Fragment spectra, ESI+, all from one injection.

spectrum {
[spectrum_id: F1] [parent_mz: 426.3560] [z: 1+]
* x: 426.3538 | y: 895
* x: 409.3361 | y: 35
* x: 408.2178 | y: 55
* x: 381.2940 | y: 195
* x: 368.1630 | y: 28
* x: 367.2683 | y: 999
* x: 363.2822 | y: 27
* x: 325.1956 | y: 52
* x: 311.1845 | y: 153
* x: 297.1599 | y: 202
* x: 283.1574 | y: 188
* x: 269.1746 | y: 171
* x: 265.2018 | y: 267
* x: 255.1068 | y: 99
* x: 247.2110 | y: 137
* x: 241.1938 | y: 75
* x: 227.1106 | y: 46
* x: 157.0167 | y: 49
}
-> Tentative composition C25H48NO4+. A better scan would help confirm this. Observed at 18.1 min.

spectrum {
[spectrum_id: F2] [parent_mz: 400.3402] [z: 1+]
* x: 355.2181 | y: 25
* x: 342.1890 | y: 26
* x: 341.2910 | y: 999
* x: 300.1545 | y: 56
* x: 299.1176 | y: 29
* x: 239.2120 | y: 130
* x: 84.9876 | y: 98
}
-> Tentative composition C23H46NO4+. A better scan would help confirm this. Observed at 17.2 min.

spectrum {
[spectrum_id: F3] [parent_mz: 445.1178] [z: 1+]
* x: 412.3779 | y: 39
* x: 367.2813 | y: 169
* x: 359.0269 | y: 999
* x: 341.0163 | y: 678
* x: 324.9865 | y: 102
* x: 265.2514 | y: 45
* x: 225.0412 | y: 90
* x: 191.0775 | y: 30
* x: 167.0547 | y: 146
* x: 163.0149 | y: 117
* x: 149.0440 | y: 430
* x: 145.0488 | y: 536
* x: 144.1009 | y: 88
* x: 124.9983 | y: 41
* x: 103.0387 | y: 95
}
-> Reads as siloxane background ion. Observed at 17.6 min.

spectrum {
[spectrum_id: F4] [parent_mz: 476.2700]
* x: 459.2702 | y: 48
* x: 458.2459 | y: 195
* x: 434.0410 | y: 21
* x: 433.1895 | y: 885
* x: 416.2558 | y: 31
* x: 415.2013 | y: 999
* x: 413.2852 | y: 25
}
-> Composition C21H44NNaO7P+; not identified further. A better scan would help confirm this. Some main peaks are unassigned, so the spectrum may be mixed. Observed at 16.4 min.

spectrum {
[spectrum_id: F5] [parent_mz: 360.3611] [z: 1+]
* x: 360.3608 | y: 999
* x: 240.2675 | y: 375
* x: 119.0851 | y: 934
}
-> [M]+ of C25H46N; a weak lead is (4-ethylphenyl)methyl-dimethyl-tetradecylazanium, CCCCCCCCCCCCCC[N+](C)(C)Cc1ccc(CC)cc1 or something close to it. Likely class: Benzene and substituted derivatives. Observed at 18.0 min.
Structure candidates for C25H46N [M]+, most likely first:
  (4-ethylphenyl)methyl-dimethyl-tetradecylazanium, CCCCCCCCCCCCCC[N+](C)(C)Cc1ccc(CC)cc1, p=37%
  not listed, p=63%
Peak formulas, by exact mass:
  119.0851 C9H11+
  240.2675 C16H34N+
  360.3608 C25H46N+ precursor

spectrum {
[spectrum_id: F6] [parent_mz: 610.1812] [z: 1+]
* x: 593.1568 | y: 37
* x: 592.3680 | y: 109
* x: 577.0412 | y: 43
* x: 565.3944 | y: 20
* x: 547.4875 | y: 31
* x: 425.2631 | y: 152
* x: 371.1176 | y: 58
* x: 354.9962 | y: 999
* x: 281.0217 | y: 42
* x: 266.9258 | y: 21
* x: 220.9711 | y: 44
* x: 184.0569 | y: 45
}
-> Reads as siloxane background ion. A better scan would help confirm this. Observed at 16.9 min.

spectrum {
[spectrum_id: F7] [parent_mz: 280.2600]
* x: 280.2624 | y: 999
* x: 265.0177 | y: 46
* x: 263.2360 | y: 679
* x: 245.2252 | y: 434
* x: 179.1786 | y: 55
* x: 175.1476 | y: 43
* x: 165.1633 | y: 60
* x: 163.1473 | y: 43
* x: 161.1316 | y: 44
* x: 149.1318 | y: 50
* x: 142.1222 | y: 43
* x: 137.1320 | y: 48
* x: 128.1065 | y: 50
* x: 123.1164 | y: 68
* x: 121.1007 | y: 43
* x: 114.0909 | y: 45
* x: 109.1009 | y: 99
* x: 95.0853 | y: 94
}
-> Tentative composition C18H34NO+. Observed at 18.2 min.
Peak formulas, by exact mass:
  95.0853 C7H11+
  109.1009 C8H13+
  114.0909 C6H12NO+
  121.1007 C9H13+
  123.1164 C9H15+
  128.1065 C7H14NO+
  137.1320 C10H17+
  142.1222 C8H16NO+
  149.1318 C11H17+
  163.1473 C12H19+
  165.1633 C12H21+
  179.1786 C13H23+
  245.2252 C18H29+ loss of H2O + NH3
  263.2360 C18H31O+ loss of NH3
  280.2624 C18H34NO+ precursor

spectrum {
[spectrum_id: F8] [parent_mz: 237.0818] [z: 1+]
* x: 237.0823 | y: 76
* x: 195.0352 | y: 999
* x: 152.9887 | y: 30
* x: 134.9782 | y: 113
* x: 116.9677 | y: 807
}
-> Likely calcium adduct ion: CaC8H21O3S+. Observed at 16.9 min.

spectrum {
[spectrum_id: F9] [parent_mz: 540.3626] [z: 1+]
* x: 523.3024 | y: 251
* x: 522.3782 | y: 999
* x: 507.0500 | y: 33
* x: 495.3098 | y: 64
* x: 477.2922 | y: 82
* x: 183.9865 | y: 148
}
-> Composition C26H55NO8P+; not identified further. A better scan would help confirm this. Some main peaks are unassigned, so the spectrum may be mixed. Observed at 17.3 min.

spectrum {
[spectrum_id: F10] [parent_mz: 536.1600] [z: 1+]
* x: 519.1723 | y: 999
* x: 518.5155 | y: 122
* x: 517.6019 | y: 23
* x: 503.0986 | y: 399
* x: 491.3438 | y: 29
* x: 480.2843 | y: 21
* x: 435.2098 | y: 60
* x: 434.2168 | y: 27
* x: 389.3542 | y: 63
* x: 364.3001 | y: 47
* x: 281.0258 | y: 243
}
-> Reads as siloxane background ion. A better scan would help confirm this. Observed at 17.9 min.

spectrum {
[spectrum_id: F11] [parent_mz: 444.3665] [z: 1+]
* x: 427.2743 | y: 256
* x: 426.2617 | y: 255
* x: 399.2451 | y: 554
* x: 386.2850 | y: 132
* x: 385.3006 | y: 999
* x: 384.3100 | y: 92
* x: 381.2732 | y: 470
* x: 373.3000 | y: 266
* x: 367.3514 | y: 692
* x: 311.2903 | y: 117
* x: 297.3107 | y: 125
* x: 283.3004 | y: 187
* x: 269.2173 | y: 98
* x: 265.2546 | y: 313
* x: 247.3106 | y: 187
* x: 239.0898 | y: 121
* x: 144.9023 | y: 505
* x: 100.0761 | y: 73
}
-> Tentative composition C25H50NO5+. A better scan would help confirm this. Some main peaks are unassigned, so the spectrum may be mixed. Observed at 16.6 min.

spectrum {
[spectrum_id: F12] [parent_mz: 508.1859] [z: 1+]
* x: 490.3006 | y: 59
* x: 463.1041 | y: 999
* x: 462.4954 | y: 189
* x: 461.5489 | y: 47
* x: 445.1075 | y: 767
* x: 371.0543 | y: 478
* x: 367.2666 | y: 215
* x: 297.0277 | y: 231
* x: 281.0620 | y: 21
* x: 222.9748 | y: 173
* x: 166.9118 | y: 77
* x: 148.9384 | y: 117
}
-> Reads as siloxane background ion. A better scan would help confirm this. Observed at 17.5 min.

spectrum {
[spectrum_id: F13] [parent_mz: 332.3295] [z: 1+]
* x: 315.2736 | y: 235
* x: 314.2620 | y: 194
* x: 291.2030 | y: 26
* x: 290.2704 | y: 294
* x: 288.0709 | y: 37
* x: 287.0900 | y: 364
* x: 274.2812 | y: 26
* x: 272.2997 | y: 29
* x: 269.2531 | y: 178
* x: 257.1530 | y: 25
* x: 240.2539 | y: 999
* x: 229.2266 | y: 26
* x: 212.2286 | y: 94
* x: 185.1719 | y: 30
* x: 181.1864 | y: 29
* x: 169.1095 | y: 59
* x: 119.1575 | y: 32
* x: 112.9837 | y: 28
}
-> Composition C23H42N+; not identified further. A better scan would help confirm this. Observed at 16.7 min.

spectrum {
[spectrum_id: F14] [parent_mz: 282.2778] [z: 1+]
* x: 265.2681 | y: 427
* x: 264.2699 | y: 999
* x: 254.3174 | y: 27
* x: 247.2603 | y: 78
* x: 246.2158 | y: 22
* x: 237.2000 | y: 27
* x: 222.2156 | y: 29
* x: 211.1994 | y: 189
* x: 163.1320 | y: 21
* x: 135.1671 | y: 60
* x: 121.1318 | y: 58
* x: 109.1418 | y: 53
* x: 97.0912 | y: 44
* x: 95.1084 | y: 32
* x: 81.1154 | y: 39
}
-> Tentative composition C18H36NO+. Observed at 17.0 min.

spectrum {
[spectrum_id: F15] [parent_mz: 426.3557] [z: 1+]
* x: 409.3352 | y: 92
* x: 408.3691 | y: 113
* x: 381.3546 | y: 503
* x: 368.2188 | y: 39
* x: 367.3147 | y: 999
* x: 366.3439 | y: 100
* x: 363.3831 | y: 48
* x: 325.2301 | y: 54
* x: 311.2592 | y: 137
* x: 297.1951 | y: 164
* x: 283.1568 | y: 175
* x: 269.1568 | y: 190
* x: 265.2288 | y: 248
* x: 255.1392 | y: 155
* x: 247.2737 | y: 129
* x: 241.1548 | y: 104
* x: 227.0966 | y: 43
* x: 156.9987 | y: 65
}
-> Tentative composition C25H48NO4+. A better scan would help confirm this. Some main peaks are unassigned, so the spectrum may be mixed. Observed at 17.1 min.

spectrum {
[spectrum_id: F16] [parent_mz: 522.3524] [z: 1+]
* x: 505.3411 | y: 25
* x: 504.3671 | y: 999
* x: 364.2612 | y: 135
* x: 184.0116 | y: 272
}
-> Composition C26H53NO7P+; not identified further. A better scan would help confirm this. Some main peaks are unassigned, so the spectrum may be mixed. Observed at 17.7 min.

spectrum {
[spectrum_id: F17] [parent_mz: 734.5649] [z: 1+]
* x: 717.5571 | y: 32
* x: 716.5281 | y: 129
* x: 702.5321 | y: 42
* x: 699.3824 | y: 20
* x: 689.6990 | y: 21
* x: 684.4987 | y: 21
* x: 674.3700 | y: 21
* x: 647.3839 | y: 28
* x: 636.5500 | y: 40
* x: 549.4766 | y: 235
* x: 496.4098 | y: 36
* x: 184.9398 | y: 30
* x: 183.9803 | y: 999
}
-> Composition C40H81NO8P+; not identified further. A better scan would help confirm this. Observed at 17.3 min.

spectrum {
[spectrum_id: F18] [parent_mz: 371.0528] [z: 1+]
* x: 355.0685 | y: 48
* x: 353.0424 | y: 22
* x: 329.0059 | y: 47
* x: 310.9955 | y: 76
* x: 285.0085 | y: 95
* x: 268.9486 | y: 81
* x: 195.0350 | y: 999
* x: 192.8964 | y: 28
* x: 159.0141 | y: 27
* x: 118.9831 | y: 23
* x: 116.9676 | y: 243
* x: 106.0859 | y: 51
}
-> Reads as metal adduct ion. Observed at 17.5 min.

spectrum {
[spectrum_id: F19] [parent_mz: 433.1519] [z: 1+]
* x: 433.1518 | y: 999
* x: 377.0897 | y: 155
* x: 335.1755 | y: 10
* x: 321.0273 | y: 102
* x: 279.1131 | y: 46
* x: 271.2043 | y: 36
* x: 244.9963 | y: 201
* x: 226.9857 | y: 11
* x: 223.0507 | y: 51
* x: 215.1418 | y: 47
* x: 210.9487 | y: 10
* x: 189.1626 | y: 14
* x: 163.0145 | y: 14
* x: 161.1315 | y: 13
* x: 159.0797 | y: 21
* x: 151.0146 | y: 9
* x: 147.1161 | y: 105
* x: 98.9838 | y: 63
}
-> Precursor loses C4H8 to 377.0897. By mass alone: 161.1315 C12H17+, 147.1161 C11H15+. Candidate ion formulas, none certain: C24H27NaO4P+, score 0.13. Observed at 17.4 min.

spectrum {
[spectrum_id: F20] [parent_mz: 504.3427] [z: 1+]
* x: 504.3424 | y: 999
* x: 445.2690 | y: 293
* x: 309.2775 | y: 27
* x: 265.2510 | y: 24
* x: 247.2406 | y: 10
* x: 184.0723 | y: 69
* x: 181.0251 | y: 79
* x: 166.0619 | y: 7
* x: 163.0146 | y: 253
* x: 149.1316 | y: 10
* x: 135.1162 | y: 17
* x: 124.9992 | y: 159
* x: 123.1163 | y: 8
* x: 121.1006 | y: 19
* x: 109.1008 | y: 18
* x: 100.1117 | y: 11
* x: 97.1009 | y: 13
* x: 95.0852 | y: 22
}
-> Probably LPC O-18:3, C26H50NO6P, as [M+H]+. Observed at 17.2 min.
Peak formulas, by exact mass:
  95.0852 C7H11+
  97.1009 C7H13+
  109.1008 C8H13+
  121.1006 C9H13+
  124.9992 C2H6O4P+
  135.1162 C10H15+
  163.0146 C5H8O4P+
  181.0251 C5H10O5P+
  184.0723 C5H15NO4P+
  265.2510 C18H33O+
  309.2775 C20H37O2+
  445.2690 C23H42O6P+ loss of C3H9N
  504.3424 C26H51NO6P+ precursor

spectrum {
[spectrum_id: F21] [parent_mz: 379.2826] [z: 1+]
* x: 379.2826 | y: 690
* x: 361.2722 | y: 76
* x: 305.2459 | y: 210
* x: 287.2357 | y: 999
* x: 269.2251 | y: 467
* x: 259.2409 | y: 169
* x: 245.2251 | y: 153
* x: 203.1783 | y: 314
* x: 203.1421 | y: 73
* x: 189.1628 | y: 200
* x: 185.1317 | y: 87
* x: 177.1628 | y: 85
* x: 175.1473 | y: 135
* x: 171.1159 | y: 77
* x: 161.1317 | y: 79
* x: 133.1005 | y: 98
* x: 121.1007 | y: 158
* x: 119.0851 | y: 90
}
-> Likely formula C23H38O4 ([M+H]+, ion C23H39O4+). Likely class: Glycerolipids. Observed at 18.2 min.
Peak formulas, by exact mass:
  119.0851 C9H11+
  121.1007 C9H13+
  133.1005 C10H13+
  161.1317 C12H17+
  171.1159 C13H15+
  175.1473 C13H19+
  177.1628 C13H21+
  185.1317 C14H17+
  189.1628 C14H21+
  203.1421 C14H19O+
  203.1783 C15H23+
  245.2251 C18H29+
  259.2409 C19H31+
  269.2251 C20H29+
  287.2357 C20H31O+ loss of C3H8O3
  305.2459 C20H33O2+ loss of C3H6O2
  361.2722 C23H37O3+ loss of H2O
  379.2826 C23H39O4+ precursor

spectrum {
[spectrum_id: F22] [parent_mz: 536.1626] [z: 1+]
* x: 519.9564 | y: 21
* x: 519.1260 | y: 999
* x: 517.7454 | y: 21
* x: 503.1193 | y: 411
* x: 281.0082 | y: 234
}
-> Reads as siloxane background ion. A better scan would help confirm this. Observed at 16.6 min.

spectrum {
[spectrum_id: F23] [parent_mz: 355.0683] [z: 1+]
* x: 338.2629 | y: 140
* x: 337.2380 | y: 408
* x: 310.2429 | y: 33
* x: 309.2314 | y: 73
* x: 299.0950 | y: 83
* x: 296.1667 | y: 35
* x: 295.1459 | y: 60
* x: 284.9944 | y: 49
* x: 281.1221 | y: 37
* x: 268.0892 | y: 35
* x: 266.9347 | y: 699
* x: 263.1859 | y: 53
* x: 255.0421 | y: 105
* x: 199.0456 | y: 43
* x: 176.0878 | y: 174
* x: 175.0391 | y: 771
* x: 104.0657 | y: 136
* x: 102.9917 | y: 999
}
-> Reads as siloxane background ion. A better scan would help confirm this. Observed at 17.8 min.

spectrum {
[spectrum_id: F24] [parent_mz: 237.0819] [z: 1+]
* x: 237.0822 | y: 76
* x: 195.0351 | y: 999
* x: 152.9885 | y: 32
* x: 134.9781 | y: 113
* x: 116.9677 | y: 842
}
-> Likely calcium adduct ion: CaC8H21O3S+. Observed at 18.0 min.

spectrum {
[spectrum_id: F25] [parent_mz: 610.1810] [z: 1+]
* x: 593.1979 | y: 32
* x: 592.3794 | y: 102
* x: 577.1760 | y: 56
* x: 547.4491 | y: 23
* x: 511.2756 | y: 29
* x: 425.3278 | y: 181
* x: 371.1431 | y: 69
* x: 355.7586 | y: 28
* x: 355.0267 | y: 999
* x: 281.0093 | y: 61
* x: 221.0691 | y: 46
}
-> Reads as siloxane background ion. A better scan would help confirm this. Observed at 18.1 min.

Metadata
Source: Mus musculus
Mass spectrometer: LTQ Orbitrap Velos
Sample metadata: material: lung; method: lipidomics LC-MS/MS positive mode, LTQ Orbitrap Velos; time: 4 days
Project: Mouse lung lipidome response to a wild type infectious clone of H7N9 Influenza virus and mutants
